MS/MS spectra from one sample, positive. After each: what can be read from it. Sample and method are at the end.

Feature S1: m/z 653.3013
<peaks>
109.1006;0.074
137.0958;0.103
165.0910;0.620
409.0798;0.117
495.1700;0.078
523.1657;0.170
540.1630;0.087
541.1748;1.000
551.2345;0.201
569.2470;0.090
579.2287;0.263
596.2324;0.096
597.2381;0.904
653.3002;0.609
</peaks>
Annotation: Losses from the precursor: C4H8 to 597.2381. Small ions: 109.1006 C8H13+. Formula: undetermined. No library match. RT = 958 s

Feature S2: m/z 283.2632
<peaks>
95.0851;0.244 = C7H11+
97.1008;0.160 = C7H13+
109.1011;0.348 = C8H13+
111.1170;0.134 = C8H15+
114.9607;0.140
121.1008;0.140 = C9H13+
123.1166;0.371 = C9H15+
135.1166;0.138 = C10H15+
137.1324;0.281 = C10H17+
151.1477;0.200 = C11H19+
171.0232;0.147
177.1638;0.157
227.0832;0.845
283.2628;1.000 = C18H35O2+ (precursor)
</peaks>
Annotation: Ion C18H35O2+, likely [M+H]+ of C18H34O2; structure open. Estimated probability 0.75. RT = 963 s

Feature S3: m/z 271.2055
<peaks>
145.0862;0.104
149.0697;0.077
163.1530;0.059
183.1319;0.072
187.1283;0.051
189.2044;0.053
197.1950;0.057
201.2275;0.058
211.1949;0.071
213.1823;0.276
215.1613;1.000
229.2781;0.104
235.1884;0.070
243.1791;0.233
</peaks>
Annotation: The ion is C19H27O+. A better scan would help confirm this. Some main peaks are unassigned, so the spectrum may be mixed. RT = 965 s

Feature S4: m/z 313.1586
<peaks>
91.0538;0.557 = C7H7+
105.0333;0.201 = C7H5O+
107.0487;0.149 = C7H7O+
117.0696;1.000 = C9H9+
121.0287;0.094
128.9533;0.102
149.0596;0.958
217.1011;0.119 = C17H13+ (loss of C6H8O)
235.1116;0.484 = C17H15O+ (loss of C6H6)
255.8892;0.140
270.2798;0.118
271.1667;0.085
284.2944;0.348
285.2982;0.142
</peaks>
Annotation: Best ion formula, uncertain: C23H21O+. The call may need more than this one scan. Estimated probability 0.75. RT = 967 s.
Candidates for C23H20O [M+H]+, with the chance of each: 1,3,5-triphenylpent-4-en-1-one, O=C(CC(C=Cc1ccccc1)c1ccccc1)c1ccccc1: 11%; other: 89%

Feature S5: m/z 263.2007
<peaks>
123.1169;0.072 = C9H15+
132.1383;0.361
135.0804;0.118 = C9H11O+
149.0960;0.068 = C10H13O+
151.0754;0.086 = C9H11O2+
175.1118;0.196 = C12H15O+ (loss of C5H12O)
178.0945;0.073
179.1066;0.142 = C11H15O2+ (loss of C6H12)
189.1271;0.057 = C13H17O+ (loss of C4H10O)
193.1223;0.048 = C12H17O2+ (loss of C5H10)
207.1374;0.049 = C13H19O2+ (loss of C4H8)
245.1898;0.099 = C17H25O+ (loss of H2O)
245.2265;0.177
263.2018;1.000 = C17H27O2+ (precursor)
</peaks>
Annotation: Ion C17H27O2+, likely [M+H]+ of C17H26O2; structure open. Estimated probability 0.73. RT = 977 s

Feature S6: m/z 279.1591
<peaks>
95.0853;0.148 = C7H11+
101.0111;0.077
109.1011;0.204 = C8H13+
121.1010;0.136 = C9H13+
123.1169;0.181 = C9H15+
135.1180;0.138
149.0234;1.000 = C8H5O3+
151.1118;0.110 = C10H15O+
202.7741;0.081
223.1686;0.121 = C14H23O2+ (loss of C2O2)
243.2126;0.167
250.9320;0.073
261.2214;0.564
</peaks>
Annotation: Ion C16H23O4+, likely [M+H]+ of C16H22O4; structure open. Class: Benzene and substituted derivatives. Estimated probability 0.95. RT = 979 s.
Candidates for C16H22O4 [M+H]+, with the chance of each: Dibutyl phthalate, CCCCOC(=O)c1ccccc1C(=O)OCCCC: 30%; Diisobutyl phthalate, CC(C)COC(=O)c1ccccc1C(=O)OCC(C)C: 10%; MEHP, CCCCC(CC)COC(=O)c1ccccc1C(=O)O: 4%; other: 56%

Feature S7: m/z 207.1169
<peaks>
129.0700;1.000 = C10H9+ (loss of C6H6)
151.1345;0.125
179.1348;0.087
189.1790;0.094
192.2331;0.041
</peaks>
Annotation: Best ion formula, uncertain: C16H15+. Estimated probability 0.76. RT = 990 s

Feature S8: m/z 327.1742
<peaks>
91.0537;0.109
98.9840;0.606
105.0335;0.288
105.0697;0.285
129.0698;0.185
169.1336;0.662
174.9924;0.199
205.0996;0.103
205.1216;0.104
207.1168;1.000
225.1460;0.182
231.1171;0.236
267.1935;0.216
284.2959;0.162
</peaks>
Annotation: Best ion formula, uncertain: C24H23O+. RT = 991 s

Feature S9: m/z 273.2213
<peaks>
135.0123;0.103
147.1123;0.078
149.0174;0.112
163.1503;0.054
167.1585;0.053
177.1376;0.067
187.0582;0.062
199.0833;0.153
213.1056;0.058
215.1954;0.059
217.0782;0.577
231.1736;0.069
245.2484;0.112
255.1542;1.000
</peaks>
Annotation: The ion is C19H29O+. A better scan would help confirm this. Some main peaks are unassigned, so the spectrum may be mixed. RT = 1000 s

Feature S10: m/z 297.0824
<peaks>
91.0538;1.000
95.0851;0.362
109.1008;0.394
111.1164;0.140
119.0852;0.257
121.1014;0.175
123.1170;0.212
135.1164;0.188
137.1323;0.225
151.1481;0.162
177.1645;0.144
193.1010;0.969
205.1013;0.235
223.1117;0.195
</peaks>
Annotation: Small ions: 119.0852 C9H11+, 95.0851 C7H11+, 91.0538 C7H7+. Formula: undetermined. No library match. RT = 1003 s

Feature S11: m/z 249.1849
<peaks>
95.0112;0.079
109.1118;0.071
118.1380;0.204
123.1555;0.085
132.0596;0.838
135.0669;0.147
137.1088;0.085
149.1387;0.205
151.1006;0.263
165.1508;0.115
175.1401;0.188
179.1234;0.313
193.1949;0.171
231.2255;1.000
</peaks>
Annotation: The ion is C16H25O2+. A better scan would help confirm this. Some main peaks are unassigned, so the spectrum may be mixed. RT = 1005 s

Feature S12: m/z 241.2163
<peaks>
95.0852;0.073 = C7H11+
97.1009;0.093 = C7H13+
100.1115;0.031
109.1012;0.093 = C8H13+
111.1167;0.084 = C8H15+
121.1007;0.054 = C9H13+
123.1168;0.061 = C9H15+
125.0957;0.031 = C8H13O+
125.1329;0.034 = C9H17+
135.1171;0.065
149.1328;0.079
205.1954;0.124 = C15H25+ (loss of 2 H2O)
223.2054;0.281 = C15H27O+ (loss of H2O)
241.2174;1.000 = C15H29O2+ (precursor)
</peaks>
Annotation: Ion C15H29O2+, likely [M+H]+ of C15H28O2; structure open. Estimated probability 0.73. RT = 1009 s

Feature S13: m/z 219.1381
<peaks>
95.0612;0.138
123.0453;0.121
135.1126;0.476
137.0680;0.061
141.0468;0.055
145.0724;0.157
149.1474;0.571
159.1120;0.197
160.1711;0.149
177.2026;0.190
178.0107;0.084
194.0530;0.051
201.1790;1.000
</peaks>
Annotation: The ion is C14H19O2+. A better scan would help confirm this. Some main peaks are unassigned, so the spectrum may be mixed. RT = 1019 s

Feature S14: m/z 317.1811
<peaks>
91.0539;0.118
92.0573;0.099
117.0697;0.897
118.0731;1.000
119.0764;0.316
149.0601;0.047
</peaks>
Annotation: Small ions: 117.0697 C9H9+, 91.0539 C7H7+. Formula: undetermined. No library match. RT = 1029 s

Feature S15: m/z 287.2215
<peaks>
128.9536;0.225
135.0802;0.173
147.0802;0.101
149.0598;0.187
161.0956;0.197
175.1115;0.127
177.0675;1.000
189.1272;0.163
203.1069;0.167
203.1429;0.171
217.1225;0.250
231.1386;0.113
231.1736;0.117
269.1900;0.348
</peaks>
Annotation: The ion is C16H31O4+. A better scan would help confirm this. RT = 1039 s

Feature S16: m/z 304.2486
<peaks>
91.0539;0.744 = C7H7+
91.9822;0.443
131.9972;0.434
164.9185;0.500
212.2373;1.000 = C14H30N+ (loss of C2H4O4)
286.2144;0.647
289.2592;0.463
</peaks>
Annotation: Best ion formula, uncertain: C16H34NO4+. A better scan would help confirm this. Estimated probability 0.79. RT = 1056 s

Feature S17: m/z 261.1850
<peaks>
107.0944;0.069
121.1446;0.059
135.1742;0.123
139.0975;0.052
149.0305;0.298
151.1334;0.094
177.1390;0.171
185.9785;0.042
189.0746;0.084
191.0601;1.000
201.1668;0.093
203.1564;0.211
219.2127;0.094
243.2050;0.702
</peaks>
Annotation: The ion is C17H25O2+. A better scan would help confirm this. Some main peaks are unassigned, so the spectrum may be mixed. RT = 1058 s

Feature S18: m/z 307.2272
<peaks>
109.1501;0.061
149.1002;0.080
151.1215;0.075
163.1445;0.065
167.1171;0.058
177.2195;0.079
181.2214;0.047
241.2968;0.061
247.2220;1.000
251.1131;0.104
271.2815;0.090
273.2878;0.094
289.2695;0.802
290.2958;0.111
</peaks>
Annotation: The ion is C19H31O3+. A better scan would help confirm this. Some main peaks are unassigned, so the spectrum may be mixed. RT = 1059 s

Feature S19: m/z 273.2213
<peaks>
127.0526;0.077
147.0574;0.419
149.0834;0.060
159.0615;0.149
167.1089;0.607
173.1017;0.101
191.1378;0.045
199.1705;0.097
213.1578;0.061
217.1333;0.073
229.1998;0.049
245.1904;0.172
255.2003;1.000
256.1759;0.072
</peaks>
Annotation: The ion is C19H29O+. A better scan would help confirm this. Some main peaks are unassigned, so the spectrum may be mixed. RT = 1062 s

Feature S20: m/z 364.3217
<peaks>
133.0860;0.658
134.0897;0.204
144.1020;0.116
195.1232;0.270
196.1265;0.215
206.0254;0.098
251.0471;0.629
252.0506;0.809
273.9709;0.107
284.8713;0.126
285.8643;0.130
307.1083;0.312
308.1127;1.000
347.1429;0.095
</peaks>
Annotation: Small ions: 144.1020 C7H14NO2+, 133.0860 C6H13O3+. Formula: undetermined. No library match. RT = 1092 s

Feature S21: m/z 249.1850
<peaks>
95.0850;0.012 = C7H11+
109.1007;0.035 = C8H13+
118.1222;0.037
123.1168;0.012 = C9H15+
132.1382;0.132
135.0802;0.035 = C9H11O+
151.0748;0.022 = C9H11O2+ (loss of C7H14)
161.0959;0.056 = C11H13O+ (loss of C5H12O)
165.0909;0.020 = C10H13O2+ (loss of C6H12)
175.1116;0.033 = C12H15O+ (loss of C4H10O)
179.1070;0.022 = C11H15O2+ (loss of C5H10)
193.1224;0.018 = C12H17O2+ (loss of C4H8)
231.1737;0.040 = C16H23O+ (loss of H2O)
249.1846;1.000 = C16H25O2+ (precursor)
</peaks>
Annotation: The ion is C16H25O2+. Estimated probability 0.95. RT = 1094 s

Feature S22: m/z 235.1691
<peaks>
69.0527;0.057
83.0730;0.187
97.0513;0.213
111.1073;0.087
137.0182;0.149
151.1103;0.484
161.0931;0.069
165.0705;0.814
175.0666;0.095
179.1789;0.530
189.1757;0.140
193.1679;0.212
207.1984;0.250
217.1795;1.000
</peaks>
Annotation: Best ion formula, uncertain: C15H23O2+. Some main peaks are unassigned, so the spectrum may be mixed. RT = 1110 s

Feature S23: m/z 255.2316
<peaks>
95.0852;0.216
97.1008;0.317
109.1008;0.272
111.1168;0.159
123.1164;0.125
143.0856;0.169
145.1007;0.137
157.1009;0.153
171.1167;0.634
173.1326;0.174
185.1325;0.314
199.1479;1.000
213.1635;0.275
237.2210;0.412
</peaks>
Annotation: Best ion formula, uncertain: C16H31O2+. RT = 1129 s

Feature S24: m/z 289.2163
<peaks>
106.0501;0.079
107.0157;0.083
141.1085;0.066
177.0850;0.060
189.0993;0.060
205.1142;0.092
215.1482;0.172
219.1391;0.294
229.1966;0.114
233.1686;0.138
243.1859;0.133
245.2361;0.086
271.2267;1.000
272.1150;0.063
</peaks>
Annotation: The ion is C19H29O2+. A better scan would help confirm this. Some main peaks are unassigned, so the spectrum may be mixed. RT = 1131 s

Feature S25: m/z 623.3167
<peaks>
176.9925;0.101 = C3H7NaO5P+
184.0728;0.039
203.0528;0.128 = C6H12NaO6+
265.0083;0.347 = C6H11NaO8P+
283.0189;0.787 = C6H13NaO9P+
341.3047;0.569 = C21H41O3+
357.0560;0.080 = C9H19NaO11P+
381.2972;0.067 = C21H42NaO4+
443.2528;0.718 = C21H41NaO6P+
461.2636;0.247 = C21H43NaO7P+
485.3806;0.033
605.3048;0.095 = C27H51NaO11P+ (loss of H2O)
623.3162;1.000 = C27H53NaO12P+ (precursor)
</peaks>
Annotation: A weak lead: LPI 18:0, C27H53O12P, [M+Na]+. Estimated probability 0.51. RT = 1141 s

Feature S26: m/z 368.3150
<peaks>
106.0860;1.000 = C4H12NO2+
307.2630;0.172 = C20H35O2+ (loss of C2H7NO)
350.3079;0.082
368.3157;0.431 = C22H42NO3+ (precursor)
</peaks>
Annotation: A weak lead: FA 18:2 amide of diethanolamine, C22H41NO3, [M+H]+. Estimated probability 0.55. RT = 1157 s

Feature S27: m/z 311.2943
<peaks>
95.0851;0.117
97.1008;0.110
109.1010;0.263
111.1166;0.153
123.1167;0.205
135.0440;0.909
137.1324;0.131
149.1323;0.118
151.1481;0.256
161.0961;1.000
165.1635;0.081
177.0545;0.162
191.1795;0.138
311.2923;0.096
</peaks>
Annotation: Ion C20H39O2+, likely [M+H]+ of C20H38O2; structure open. RT = 1164 s

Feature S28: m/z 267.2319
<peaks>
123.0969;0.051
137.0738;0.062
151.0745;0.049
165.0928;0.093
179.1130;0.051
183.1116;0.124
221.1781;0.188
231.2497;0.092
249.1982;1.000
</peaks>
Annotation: The ion is C17H31O2+. A better scan would help confirm this. Some main peaks are unassigned, so the spectrum may be mixed. RT = 1171 s

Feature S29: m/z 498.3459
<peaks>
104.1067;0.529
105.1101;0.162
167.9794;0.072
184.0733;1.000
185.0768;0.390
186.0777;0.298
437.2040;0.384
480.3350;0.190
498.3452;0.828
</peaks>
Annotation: Best ion formula, uncertain: C24H51NO7P+. What was isolated is the M+2 isotope of that ion. Estimated probability 0.51. RT = 1181 s

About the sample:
Organism: Homo sapiens
Acquired on: LTQ Orbitrap Velos
Sample metadata: material: primary lung fibroblasts; treatment: mock infection (no virus); time: 36 h; method: lipidomics LC-MS/MS, positive mode, HSS T3, LTQ Orbitrap Velos
Dataset: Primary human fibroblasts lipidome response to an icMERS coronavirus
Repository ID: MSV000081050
